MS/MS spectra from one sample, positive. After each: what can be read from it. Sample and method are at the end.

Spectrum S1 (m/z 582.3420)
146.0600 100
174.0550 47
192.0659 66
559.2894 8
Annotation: Ion formula probably C34H48NO7+. Confidence 0.51. Observed at 5.5 min.
Peaks: 192.0659: C10H10NO3+ | 174.0550: C10H8NO2+ | 146.0600: C9H8NO+

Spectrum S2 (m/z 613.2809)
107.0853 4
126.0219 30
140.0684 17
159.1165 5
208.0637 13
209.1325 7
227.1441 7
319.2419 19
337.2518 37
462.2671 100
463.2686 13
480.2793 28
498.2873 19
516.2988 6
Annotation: Composition C26H49N2O10S2+; not identified further. Confidence 0.99. Observed at 5.3 min.
Peaks: 516.2988: C26H46NO7S+ | 208.0637: C7H14NO4S+ | 159.1165: C12H15+ | 126.0219: C2H8NO3S+ | 107.0853: C8H11+

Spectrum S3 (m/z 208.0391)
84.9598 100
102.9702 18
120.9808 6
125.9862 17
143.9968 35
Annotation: Probably not a sample metabolite as such: calcium adduct ion, CaC7H10N3O2+. Confidence 0.80. Observed at 5.3 min.

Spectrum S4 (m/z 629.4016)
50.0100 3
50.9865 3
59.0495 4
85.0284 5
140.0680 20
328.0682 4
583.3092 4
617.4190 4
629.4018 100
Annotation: Composition C35H58NaO8+; not identified further. This ion alone may not settle the call. Observed at 5.3 min.

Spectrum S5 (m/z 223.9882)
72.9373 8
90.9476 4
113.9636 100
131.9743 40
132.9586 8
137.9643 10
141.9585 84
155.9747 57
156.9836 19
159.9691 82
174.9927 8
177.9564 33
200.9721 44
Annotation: Likely inorganic or metal-containing ion. Confidence 0.80. Observed at 5.3 min.

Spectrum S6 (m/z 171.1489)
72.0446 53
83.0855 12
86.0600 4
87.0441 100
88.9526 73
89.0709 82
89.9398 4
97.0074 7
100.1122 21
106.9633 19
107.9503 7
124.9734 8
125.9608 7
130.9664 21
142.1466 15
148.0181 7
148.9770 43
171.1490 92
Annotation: Ion C9H19N2O+, likely [M+H]+ of C9H18N2O; structure open. Observed at 5.2 min.

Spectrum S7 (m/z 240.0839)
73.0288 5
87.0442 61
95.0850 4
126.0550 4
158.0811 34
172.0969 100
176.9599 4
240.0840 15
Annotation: Ion formula probably C9H15NNaO5+. This ion alone may not settle the call. Confidence 0.86. Observed at 5.5 min.
Peaks: 240.0840: C9H15NNaO5+ precursor | 172.0969: C8H14NO3+ | 158.0811: C7H12NO3+ | 126.0550: C6H8NO2+ | 95.0850: C7H11+ | 87.0442: C4H7O2+ | 73.0288: C3H5O2+

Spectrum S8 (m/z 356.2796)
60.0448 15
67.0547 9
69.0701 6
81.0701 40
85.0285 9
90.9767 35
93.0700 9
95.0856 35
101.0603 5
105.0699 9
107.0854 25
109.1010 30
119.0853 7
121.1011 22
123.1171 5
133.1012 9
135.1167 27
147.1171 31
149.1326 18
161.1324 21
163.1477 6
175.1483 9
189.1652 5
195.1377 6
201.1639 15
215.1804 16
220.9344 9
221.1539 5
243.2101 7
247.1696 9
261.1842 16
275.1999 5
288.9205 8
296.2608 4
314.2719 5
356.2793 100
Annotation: Composition C20H38NO4+; not identified further. This scan alone may not settle the call. Confidence 0.94. Observed at 5.4 min.
Peaks: 356.2793: C20H38NO4+ precursor | 275.1999: C18H27O2+ | 261.1842: C17H25O2+ | 243.2101: C18H27+ | 195.1377: C12H19O2+ | 175.1483: C13H19+ | 163.1477: C12H19+ | 161.1324: C12H17+ | 149.1326: C11H17+ | 147.1171: C11H15+ | 135.1167: C10H15+ | 133.1012: C10H13+ | 123.1171: C9H15+ | 121.1011: C9H13+ | 119.0853: C9H11+ | 109.1010: C8H13+ | 107.0854: C8H11+ | 105.0699: C8H9+ | 101.0603: C5H9O2+ | 95.0856: C7H11+ | 93.0700: C7H9+ | 85.0285: C4H5O2+ | 81.0701: C6H9+ | 69.0701: C5H9+ | 67.0547: C5H7+ | 60.0448: C2H6NO+

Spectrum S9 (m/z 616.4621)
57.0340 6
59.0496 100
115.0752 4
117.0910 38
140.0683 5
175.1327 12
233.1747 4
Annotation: Likely PPG (10), CC(O)COC(C)COC(C)COC(C)COC(C)COC(C)COC(C)COC(C)COC(C)COC(C)CO (C30H62O11, [M+NH4]+). Likely class: Organooxygen compounds. Confidence 0.81. Observed at 5.3 min.
Candidates for C30H62O11 [M+NH4]+, with the chance of each: 0.81 PPG (10), CC(O)COC(C)COC(C)COC(C)COC(C)COC(C)COC(C)COC(C)COC(C)COC(C)CO | 0.06 CC(O)COC(C)COC(C)COC(C)COC(C)COCC(C)OCC(C)OCC(C)OCC(C)OCC(C)O | 0.13 other
Peaks: 233.1747: C12H25O4+ | 175.1327: C9H19O3+ | 117.0910: C6H13O2+ | 115.0752: C6H11O2+ | 59.0496: C3H7O+ | 57.0340: C3H5O+

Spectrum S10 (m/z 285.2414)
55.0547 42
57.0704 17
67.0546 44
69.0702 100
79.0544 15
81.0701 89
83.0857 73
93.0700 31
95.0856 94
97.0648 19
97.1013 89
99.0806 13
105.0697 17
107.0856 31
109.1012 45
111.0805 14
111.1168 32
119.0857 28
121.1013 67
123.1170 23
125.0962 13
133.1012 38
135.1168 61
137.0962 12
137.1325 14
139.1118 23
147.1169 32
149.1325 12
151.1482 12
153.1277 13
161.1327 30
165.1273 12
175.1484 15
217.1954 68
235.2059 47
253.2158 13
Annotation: Composition C17H33O3+; not identified further. Likely class: Fatty Acyls. Confidence 1.00. Observed at 5.3 min.
Peaks: 253.2158: C16H29O2+ | 235.2059: C16H27O+ | 217.1954: C16H25+ | 153.1277: C10H17O+ | 151.1482: C11H19+ | 149.1325: C11H17+ | 147.1169: C11H15+ | 139.1118: C9H15O+ | 137.1325: C10H17+ | 137.0962: C9H13O+ | 135.1168: C10H15+ | 133.1012: C10H13+ | 125.0962: C8H13O+ | 123.1170: C9H15+ | 121.1013: C9H13+ | 119.0857: C9H11+ | 111.1168: C8H15+ | 111.0805: C7H11O+ | 109.1012: C8H13+ | 107.0856: C8H11+ | 105.0697: C8H9+ | 99.0806: C6H11O+ | 97.1013: C7H13+ | 97.0648: C6H9O+ | 95.0856: C7H11+ | 93.0700: C7H9+ | 83.0857: C6H11+ | 81.0701: C6H9+ | 79.0544: C6H7+ | 69.0702: C5H9+ | 67.0546: C5H7+ | 57.0704: C4H9+ | 55.0547: C4H7+

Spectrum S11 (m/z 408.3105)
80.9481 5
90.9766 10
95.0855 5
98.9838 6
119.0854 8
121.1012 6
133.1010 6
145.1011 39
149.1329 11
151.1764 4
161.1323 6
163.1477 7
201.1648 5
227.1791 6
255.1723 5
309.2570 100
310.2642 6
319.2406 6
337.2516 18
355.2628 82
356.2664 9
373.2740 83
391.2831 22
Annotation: Tentatively 12-Ketolithocholic acid, CC(CCC(=O)O)C1CCC2C3CCC4CC(O)CCC4(C)C3CC(=O)C12C (C24H38O4, [M+NH4]+). Likely class: Steroids and steroid derivatives. Confidence 0.56. Observed at 5.4 min.
Candidates for C24H38O4 [M+NH4]+, with the chance of each: 0.56 12-Ketolithocholic acid, CC(CCC(=O)O)C1CCC2C3CCC4CC(O)CCC4(C)C3CC(=O)C12C | 0.07 7beta-Hydroxy-12-oxo-5beta-cholan-24-oic Acid, CC(CCC(=O)O)C1CCC2C3C(O)CC4CCCCC4(C)C3CC(=O)C12C | 0.06 3a,7k-chenodeoxy-cholic-acid, CC(CCC(=O)O)C1CCC2C3C(=O)CC4CC(O)CCC4(C)C3CCC12C | 0.31 other
Peaks: 391.2831: C24H39O4+ | 373.2740: C24H37O3+ | 355.2628: C24H35O2+ | 337.2516: C24H33O+ | 309.2570: C23H33+ | 163.1477: C12H19+ | 161.1323: C12H17+ | 149.1329: C11H17+ | 145.1011: C11H13+ | 133.1010: C10H13+ | 121.1012: C9H13+ | 119.0854: C9H11+ | 95.0855: C7H11+

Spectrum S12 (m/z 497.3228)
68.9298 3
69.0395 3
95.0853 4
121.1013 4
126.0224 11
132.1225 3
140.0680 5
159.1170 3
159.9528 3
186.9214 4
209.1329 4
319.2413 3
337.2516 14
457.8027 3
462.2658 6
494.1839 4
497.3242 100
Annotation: Ion formula probably C29H46NaO5+. This ion alone may not settle the call. Observed at 5.2 min.

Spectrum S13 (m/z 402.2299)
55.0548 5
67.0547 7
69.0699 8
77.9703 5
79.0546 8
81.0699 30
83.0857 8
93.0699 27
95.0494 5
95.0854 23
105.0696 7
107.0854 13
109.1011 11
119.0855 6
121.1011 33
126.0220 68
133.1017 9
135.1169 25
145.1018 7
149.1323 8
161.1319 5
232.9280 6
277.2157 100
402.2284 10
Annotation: A weak lead: FA 18:3;O amide of taurine, C20H35NO5S, [M+H]+. Confidence 0.60. Observed at 5.2 min.
Peaks: 402.2284: C20H36NO5S+ precursor | 277.2157: C18H29O2+ | 161.1319: C12H17+ | 149.1323: C11H17+ | 145.1018: C11H13+ | 135.1169: C10H15+ | 133.1017: C10H13+ | 126.0220: C2H8NO3S+ | 121.1011: C9H13+ | 119.0855: C9H11+ | 109.1011: C8H13+ | 107.0854: C8H11+ | 105.0696: C8H9+ | 95.0854: C7H11+ | 95.0494: C6H7O+ | 93.0699: C7H9+ | 83.0857: C6H11+ | 81.0699: C6H9+ | 79.0546: C6H7+ | 69.0699: C5H9+ | 67.0547: C5H7+ | 55.0548: C4H7+

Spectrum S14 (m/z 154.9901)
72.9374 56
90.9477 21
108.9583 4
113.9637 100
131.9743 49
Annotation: Likely inorganic or metal-containing ion. Confidence 0.80. Observed at 5.4 min.

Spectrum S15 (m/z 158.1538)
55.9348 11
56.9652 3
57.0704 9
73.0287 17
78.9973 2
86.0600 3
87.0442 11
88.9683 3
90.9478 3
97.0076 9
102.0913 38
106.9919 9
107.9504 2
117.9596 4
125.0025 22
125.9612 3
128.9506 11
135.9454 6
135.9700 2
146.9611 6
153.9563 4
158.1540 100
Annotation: Ion C9H20NO+, likely [M+H]+ of C9H19NO; structure open. Observed at 5.3 min.

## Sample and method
Organism: Mus musculus
MS platform: Q Exactive
Preparation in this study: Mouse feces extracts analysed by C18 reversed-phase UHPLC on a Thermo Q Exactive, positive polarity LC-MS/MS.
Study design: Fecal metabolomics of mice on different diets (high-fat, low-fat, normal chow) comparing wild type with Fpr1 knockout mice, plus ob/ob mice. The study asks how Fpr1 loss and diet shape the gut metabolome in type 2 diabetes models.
Material: feces
Medium: normal chow diet
Genotype: wild type
Dataset: SEED - Fpr1
